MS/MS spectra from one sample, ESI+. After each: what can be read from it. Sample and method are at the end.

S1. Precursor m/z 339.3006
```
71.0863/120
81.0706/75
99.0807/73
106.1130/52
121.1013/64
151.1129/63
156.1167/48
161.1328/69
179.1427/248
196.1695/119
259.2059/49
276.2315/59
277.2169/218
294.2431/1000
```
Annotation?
Tentative composition C20H39N2O2+.
Assigned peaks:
- 71.0863 = C5H11+
- 81.0706 = C6H9+
- 99.0807 = C6H11O+
- 121.1013 = C9H13+
- 151.1129 = C10H15O+
- 161.1328 = C12H17+
- 179.1427 = C12H19O+
- 196.1695 = C12H22NO+
- 294.2431 = C18H32NO2+ (loss of C2H7N)

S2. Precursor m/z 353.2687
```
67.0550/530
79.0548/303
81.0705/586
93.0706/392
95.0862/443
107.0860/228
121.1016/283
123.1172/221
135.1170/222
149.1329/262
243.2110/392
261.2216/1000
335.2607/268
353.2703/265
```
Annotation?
Tentatively the lipid MG 18:3 (C21H36O4, [M+H]+).
Assigned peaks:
- 67.0550 = C5H7+
- 79.0548 = C6H7+
- 81.0705 = C6H9+
- 93.0706 = C7H9+
- 95.0862 = C7H11+
- 107.0860 = C8H11+
- 121.1016 = C9H13+
- 123.1172 = C9H15+
- 135.1170 = C10H15+
- 149.1329 = C11H17+
- 243.2110 = C18H27+
- 261.2216 = C18H29O+ (loss of C3H8O3)
- 353.2703 = C21H37O4+ precursor

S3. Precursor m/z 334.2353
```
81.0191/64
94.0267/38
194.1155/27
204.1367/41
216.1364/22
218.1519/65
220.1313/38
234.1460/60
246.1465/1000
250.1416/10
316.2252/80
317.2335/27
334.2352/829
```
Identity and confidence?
Formula candidates: C18H33NNaO3+ (92% of fragment height). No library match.

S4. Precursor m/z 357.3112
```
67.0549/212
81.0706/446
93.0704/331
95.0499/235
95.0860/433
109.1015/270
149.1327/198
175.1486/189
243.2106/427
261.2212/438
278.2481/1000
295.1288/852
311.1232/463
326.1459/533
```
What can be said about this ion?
Tentative composition C20H41N2O3+. This ion alone may not settle the call.
Assigned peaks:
- 67.0549 = C5H7+
- 81.0706 = C6H9+
- 93.0704 = C7H9+
- 95.0499 = C6H7O+
- 95.0860 = C7H11+
- 109.1015 = C8H13+
- 149.1327 = C11H17+
- 175.1486 = C13H19+
- 243.2106 = C18H27+
- 261.2212 = C18H29O+ (loss of C2H12N2O2)
- 278.2481 = C18H32NO+ (loss of C2H9NO2)

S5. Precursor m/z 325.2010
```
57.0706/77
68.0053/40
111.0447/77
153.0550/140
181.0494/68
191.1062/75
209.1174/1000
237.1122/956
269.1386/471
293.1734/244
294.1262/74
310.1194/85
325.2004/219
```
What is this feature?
Likely formula C18H28O5 ([M+H]+, ion C18H29O5+).
Assigned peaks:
- 57.0706 = C4H9+
- 111.0447 = C6H7O2+
- 153.0550 = C8H9O3+
- 181.0494 = C9H9O4+
- 191.1062 = C12H15O2+
- 209.1174 = C12H17O3+
- 237.1122 = C13H17O4+ (loss of C5H12O)
- 269.1386 = C14H21O5+ (loss of C4H8)
- 325.2004 = C18H29O5+ precursor

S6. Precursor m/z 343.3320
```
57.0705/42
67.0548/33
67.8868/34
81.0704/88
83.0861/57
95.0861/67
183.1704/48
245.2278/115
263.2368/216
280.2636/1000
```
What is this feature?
Tentative composition C20H43N2O2+.
Assigned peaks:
- 57.0705 = C4H9+
- 81.0704 = C6H9+
- 83.0861 = C6H11+
- 95.0861 = C7H11+
- 280.2636 = C18H34NO+ (loss of C2H9NO)

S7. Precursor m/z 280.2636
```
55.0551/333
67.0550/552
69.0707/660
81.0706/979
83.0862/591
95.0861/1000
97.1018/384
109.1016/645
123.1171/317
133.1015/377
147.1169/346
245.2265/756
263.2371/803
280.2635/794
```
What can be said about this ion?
Tentatively the lipid FA 18:2 amide (C18H33NO, [M+H]+).
Assigned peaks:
- 55.0551 = C4H7+
- 67.0550 = C5H7+
- 69.0707 = C5H9+
- 81.0706 = C6H9+
- 83.0862 = C6H11+
- 95.0861 = C7H11+
- 97.1018 = C7H13+
- 109.1016 = C8H13+
- 123.1171 = C9H15+
- 133.1015 = C10H13+
- 147.1169 = C11H15+
- 245.2265 = C18H29+ (loss of H2O + NH3)
- 263.2371 = C18H31O+ (loss of NH3)
- 280.2635 = C18H34NO+ precursor

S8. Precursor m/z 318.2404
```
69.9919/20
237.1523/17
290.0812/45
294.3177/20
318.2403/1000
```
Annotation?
Composition C18H33NNaO2+; not identified further. This ion alone may not settle the call.

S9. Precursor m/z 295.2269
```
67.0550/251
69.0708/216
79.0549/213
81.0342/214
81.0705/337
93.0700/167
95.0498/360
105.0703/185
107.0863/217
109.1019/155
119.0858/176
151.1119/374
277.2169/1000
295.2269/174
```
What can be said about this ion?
Tentatively the lipid FA 18:3;O (C18H30O3, [M+H]+).
Assigned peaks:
- 67.0550 = C5H7+
- 69.0708 = C5H9+
- 79.0549 = C6H7+
- 81.0342 = C5H5O+
- 81.0705 = C6H9+
- 93.0700 = C7H9+
- 95.0498 = C6H7O+
- 105.0703 = C8H9+
- 107.0863 = C8H11+
- 109.1019 = C8H13+
- 119.0858 = C9H11+
- 151.1119 = C10H15O+
- 277.2169 = C18H29O2+ (loss of H2O)
- 295.2269 = C18H31O3+ precursor

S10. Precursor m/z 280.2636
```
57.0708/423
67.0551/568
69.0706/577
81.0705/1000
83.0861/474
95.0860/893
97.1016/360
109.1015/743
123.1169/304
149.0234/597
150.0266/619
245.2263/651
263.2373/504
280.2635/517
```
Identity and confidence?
Tentatively the lipid FA 18:2 amide (C18H33NO, [M+H]+).
Assigned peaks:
- 57.0708 = C4H9+
- 67.0551 = C5H7+
- 69.0706 = C5H9+
- 81.0705 = C6H9+
- 83.0861 = C6H11+
- 95.0860 = C7H11+
- 97.1016 = C7H13+
- 109.1015 = C8H13+
- 123.1169 = C9H15+
- 245.2263 = C18H29+ (loss of H2O + NH3)
- 263.2373 = C18H31O+ (loss of NH3)
- 280.2635 = C18H34NO+ precursor

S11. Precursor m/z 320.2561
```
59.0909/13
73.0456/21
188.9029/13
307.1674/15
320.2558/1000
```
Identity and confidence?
Composition C18H35NNaO2+; not identified further. This ion alone may not settle the call.

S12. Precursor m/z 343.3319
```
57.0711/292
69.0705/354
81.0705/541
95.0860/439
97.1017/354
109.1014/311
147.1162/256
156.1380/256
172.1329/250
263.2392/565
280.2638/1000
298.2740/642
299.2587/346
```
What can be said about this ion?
Precursor loses C2H7N to 298.2740. By mass alone: 109.1014 C8H13+, 97.1017 C7H13+, 95.0860 C7H11+, 81.0705 C6H9+. No formula scored well. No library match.

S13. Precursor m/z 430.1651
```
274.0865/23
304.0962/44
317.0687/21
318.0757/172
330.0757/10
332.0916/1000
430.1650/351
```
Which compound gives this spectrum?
Likely formula C26H23NO5 ([M+H]+, ion C26H24NO5+).
Assigned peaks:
- 332.0916 = C20H14NO4+ (loss of C6H10O)
- 430.1650 = C26H24NO5+ precursor
Structure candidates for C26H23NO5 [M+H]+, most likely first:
- CC(C)=CC(=O)CC1c2c(ccc3c2OCO3)-c2ccc3cc4c(cc3c2N1C)OCO4 (in silico) (13%)
- something else (87%)

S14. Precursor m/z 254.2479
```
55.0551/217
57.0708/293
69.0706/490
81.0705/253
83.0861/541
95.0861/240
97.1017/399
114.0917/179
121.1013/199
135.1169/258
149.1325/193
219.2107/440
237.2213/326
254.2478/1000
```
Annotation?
Likely formula C16H31NO ([M+H]+, ion C16H32NO+). Likely class: Fatty Acyls.
Assigned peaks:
- 55.0551 = C4H7+
- 57.0708 = C4H9+
- 69.0706 = C5H9+
- 81.0705 = C6H9+
- 83.0861 = C6H11+
- 95.0861 = C7H11+
- 97.1017 = C7H13+
- 114.0917 = C6H12NO+
- 121.1013 = C9H13+
- 135.1169 = C10H15+
- 219.2107 = C16H27+ (loss of H2O + NH3)
- 237.2213 = C16H29O+ (loss of NH3)
- 254.2478 = C16H32NO+ precursor

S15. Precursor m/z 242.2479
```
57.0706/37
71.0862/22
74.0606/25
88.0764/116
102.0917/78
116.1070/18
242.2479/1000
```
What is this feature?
[M+H]+ of C15H31NO; a weak lead is Pentadecanamide, CCCCCCCCCCCCCCC(N)=O or something close to it.
Assigned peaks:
- 57.0706 = C4H9+
- 71.0862 = C5H11+
- 74.0606 = C3H8NO+
- 88.0764 = C4H10NO+
- 102.0917 = C5H12NO+
- 116.1070 = C6H14NO+
- 242.2479 = C15H32NO+ precursor
Structure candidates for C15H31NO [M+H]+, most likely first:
- Pentadecanamide, CCCCCCCCCCCCCCC(N)=O (29%)
- something else (71%)
